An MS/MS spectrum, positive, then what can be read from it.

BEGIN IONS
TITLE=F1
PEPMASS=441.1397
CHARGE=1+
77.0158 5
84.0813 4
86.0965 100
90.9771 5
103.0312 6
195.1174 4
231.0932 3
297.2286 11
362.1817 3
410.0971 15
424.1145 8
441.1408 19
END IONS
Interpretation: Precursor loses CH5N to 410.0971. Low-mass fragments fit 86.0965 C5H12N+. Possible markers: 86.0965 (leucine or isoleucine immonium). Formula: undetermined. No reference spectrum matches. RT 235 s.

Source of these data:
Species: Tunicata
Acquired on: 6545 Q-TOF LC/MS
Preparation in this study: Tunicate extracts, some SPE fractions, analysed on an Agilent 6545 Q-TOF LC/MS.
Material: tunicate
Method: Agilent 6545 Q-TOF LC/MS
Dataset: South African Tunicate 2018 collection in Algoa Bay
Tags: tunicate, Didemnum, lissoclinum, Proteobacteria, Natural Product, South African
